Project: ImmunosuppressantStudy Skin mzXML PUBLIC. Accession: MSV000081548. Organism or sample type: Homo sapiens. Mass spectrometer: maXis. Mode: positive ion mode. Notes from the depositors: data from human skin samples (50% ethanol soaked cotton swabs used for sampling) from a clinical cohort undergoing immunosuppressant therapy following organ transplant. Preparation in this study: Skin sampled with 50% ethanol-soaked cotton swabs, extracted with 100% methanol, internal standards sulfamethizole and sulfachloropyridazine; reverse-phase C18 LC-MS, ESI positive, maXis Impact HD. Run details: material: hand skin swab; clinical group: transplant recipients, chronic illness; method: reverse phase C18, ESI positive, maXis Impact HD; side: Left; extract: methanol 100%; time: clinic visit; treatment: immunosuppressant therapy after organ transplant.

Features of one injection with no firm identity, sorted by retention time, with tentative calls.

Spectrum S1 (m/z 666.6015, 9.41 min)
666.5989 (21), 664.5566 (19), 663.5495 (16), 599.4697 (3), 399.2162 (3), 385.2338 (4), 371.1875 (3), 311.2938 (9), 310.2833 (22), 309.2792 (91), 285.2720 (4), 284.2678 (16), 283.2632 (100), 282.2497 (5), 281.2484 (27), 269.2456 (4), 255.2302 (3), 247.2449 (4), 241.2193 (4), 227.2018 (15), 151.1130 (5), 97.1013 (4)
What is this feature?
Ion C41H80NO5+, likely [M]+ of C41H80NO5; structure open.
Fragment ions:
m/z 666.5989 C41H80NO5+ precursor
m/z 311.2938 C20H39O2+
m/z 309.2792 C20H37O2+
m/z 283.2632 C18H35O2+
m/z 281.2484 C18H33O2+
m/z 227.2018 C14H27O2+
Ranked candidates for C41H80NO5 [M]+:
CCCCCCCCC=CCCCCCCCC(=O)OCC[N+](C)(CCO)CCOC(=O)CCCCCCCCCCCCCCC (in silico), p=0.20
something else, p=0.80

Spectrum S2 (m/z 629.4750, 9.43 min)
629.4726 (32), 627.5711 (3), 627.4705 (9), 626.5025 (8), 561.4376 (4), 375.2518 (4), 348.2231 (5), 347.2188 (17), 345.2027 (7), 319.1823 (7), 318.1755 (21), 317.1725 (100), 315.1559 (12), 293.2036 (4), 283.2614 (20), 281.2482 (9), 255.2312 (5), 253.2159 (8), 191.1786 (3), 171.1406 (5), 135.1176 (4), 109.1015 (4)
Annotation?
[M+Na]+ of C37H66O6; a weak lead is CCCCCCCCCCCCCCC(O)C1CCC(C2CCC(C(O)CCCCCCCCC3=CC(C)OC3=O)O2)O1 or something close to it. Class: Fatty Acyls. Another ion of the same compound would help confirm this.
Fragment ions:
m/z 629.4726 C37H66NaO6+ precursor
m/z 347.2188 C19H32NaO4+
m/z 345.2027 C19H30NaO4+
m/z 317.1725 C17H26NaO4+
m/z 315.1559 C17H24NaO4+
m/z 281.2482 C18H33O2+
m/z 255.2312 C16H31O2+
m/z 253.2159 C16H29O2+
m/z 135.1176 C10H15+
m/z 109.1015 C8H13+

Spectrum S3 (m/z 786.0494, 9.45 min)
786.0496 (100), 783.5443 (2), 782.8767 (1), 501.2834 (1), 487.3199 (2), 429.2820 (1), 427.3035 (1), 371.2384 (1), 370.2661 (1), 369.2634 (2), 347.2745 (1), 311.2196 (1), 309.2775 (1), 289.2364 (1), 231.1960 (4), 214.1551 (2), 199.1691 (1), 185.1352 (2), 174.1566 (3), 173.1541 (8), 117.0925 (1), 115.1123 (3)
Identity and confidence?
Low-mass fragments fit 173.1541 C10H21O2+, 115.1123 C7H15O+.

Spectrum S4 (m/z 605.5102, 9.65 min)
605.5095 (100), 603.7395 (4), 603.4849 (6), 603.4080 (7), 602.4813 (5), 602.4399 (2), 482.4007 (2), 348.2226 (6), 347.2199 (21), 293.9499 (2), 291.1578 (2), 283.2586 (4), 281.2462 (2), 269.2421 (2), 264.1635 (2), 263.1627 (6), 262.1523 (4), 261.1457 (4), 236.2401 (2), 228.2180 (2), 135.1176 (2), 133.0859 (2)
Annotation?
Low-mass fragments fit 135.1176 C10H15+.

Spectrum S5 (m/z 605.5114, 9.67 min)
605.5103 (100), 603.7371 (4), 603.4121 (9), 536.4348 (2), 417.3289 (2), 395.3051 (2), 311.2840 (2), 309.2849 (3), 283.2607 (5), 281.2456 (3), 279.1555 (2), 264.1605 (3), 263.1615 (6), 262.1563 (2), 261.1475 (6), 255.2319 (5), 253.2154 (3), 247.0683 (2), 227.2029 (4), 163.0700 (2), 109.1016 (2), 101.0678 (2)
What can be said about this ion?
Best ion formula, uncertain: C36H70NaO5+. Another ion of the same compound would help confirm this.

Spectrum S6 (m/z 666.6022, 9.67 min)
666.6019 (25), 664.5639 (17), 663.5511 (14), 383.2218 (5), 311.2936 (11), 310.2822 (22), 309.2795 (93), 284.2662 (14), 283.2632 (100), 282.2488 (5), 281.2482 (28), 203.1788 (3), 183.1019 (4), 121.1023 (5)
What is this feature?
Ion C41H80NO5+, likely [M]+ of C41H80NO5; structure open.
Fragment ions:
m/z 666.6019 C41H80NO5+ precursor
m/z 311.2936 C20H39O2+
m/z 309.2795 C20H37O2+
m/z 283.2632 C18H35O2+
m/z 281.2482 C18H33O2+
m/z 183.1019 C10H15O3+
Ranked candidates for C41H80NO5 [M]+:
CCCCCCCCC=CCCCCCCCC(=O)OCC[N+](C)(CCO)CCOC(=O)CCCCCCCCCCCCCCC (in silico), p=0.20
something else, p=0.80

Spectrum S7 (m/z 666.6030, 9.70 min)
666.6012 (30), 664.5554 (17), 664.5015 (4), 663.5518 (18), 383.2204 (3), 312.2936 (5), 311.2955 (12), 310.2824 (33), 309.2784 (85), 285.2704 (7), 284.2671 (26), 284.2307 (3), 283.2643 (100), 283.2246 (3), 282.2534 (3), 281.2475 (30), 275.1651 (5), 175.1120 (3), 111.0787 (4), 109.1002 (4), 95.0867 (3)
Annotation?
Ion C41H80NO5+, likely [M]+ of C41H80NO5; structure open.
Fragment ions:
m/z 666.6012 C41H80NO5+ precursor
m/z 311.2955 C20H39O2+
m/z 309.2784 C20H37O2+
m/z 283.2643 C18H35O2+
m/z 281.2475 C18H33O2+
m/z 275.1651 C17H23O3+
m/z 109.1002 C8H13+
Ranked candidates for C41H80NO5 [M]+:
CCCCCCCCC=CCCCCCCCC(=O)OCC[N+](C)(CCO)CCOC(=O)CCCCCCCCCCCCCCC (in silico), p=0.20
something else, p=0.80

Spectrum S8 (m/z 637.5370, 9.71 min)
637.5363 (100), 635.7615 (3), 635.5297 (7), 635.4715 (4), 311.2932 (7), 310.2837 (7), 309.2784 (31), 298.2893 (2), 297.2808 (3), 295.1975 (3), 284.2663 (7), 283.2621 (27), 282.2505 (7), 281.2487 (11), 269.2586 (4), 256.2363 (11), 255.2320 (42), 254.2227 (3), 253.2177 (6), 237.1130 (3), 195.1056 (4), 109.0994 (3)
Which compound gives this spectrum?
Best ion formula, uncertain: C39H73O6+. This scan alone may not settle the call.
Fragment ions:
m/z 637.5363 C39H73O6+ precursor
m/z 311.2932 C20H39O2+
m/z 309.2784 C20H37O2+
m/z 297.2808 C19H37O2+
m/z 283.2621 C18H35O2+
m/z 281.2487 C18H33O2+
m/z 255.2320 C16H31O2+
m/z 253.2177 C16H29O2+
m/z 237.1130 C13H17O4+

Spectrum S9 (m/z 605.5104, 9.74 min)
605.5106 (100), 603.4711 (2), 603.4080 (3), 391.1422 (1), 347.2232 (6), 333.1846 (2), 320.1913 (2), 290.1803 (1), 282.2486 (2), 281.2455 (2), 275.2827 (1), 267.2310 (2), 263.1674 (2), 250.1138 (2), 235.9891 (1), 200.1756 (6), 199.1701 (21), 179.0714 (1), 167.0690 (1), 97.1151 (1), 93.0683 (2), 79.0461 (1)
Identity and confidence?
Best ion formula, uncertain: C36H70NaO5+. Another ion of the same compound would help confirm this.
Fragment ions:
m/z 605.5106 C36H70NaO5+ precursor
m/z 281.2455 C16H34NaO2+
m/z 199.1701 C12H23O2+
m/z 167.0690 C7H12NaO3+

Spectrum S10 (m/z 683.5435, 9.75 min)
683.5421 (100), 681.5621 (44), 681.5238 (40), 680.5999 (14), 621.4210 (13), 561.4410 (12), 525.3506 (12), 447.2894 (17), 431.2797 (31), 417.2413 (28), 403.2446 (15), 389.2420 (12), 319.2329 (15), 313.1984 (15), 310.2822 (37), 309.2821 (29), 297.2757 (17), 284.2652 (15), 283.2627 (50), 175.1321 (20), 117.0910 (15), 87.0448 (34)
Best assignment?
Low-mass fragments fit 87.0448 C4H7O2+.

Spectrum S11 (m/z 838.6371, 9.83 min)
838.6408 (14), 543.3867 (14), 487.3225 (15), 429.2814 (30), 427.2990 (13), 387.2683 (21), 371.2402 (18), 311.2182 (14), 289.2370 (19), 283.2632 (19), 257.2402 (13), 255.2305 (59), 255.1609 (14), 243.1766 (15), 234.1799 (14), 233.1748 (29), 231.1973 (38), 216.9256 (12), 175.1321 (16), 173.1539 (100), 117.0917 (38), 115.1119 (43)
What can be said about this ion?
Low-mass fragments fit 117.0917 C6H13O2+.

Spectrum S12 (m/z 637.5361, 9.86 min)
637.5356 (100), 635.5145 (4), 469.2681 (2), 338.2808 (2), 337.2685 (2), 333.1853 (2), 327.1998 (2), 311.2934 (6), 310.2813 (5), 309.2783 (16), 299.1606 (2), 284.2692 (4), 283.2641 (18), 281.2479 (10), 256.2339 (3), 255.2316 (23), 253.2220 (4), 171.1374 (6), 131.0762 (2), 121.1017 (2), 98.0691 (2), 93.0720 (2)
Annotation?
Best ion formula, uncertain: C39H73O6+. This scan alone may not settle the call.
Fragment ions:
m/z 637.5356 C39H73O6+ precursor
m/z 311.2934 C20H39O2+
m/z 309.2783 C20H37O2+
m/z 283.2641 C18H35O2+
m/z 281.2479 C18H33O2+
m/z 255.2316 C16H31O2+
m/z 171.1374 C10H19O2+
m/z 121.1017 C9H13+

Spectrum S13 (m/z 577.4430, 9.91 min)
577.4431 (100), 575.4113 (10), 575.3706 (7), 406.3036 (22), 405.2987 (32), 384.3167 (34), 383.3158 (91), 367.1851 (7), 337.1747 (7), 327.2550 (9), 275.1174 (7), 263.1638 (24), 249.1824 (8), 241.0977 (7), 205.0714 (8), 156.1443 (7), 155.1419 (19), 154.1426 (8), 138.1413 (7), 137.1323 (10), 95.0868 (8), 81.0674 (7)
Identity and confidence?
Best ion formula, uncertain: C33H62NaO6+.
Fragment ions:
m/z 577.4431 C33H62NaO6+ precursor
m/z 405.2987 C23H42NaO4+
m/z 327.2550 C19H35O4+
m/z 263.1638 C16H23O3+
m/z 249.1824 C14H26NaO2+
m/z 205.0714 C8H13O6+
m/z 137.1323 C10H17+

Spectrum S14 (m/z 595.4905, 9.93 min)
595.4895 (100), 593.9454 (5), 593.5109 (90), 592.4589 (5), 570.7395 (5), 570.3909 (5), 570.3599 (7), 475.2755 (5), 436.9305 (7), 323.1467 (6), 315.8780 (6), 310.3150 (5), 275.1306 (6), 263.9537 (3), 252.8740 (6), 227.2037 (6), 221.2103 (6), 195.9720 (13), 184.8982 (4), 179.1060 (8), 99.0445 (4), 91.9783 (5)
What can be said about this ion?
Best ion formula, uncertain: C34H68NaO6+. Another ion of the same compound would help confirm this.
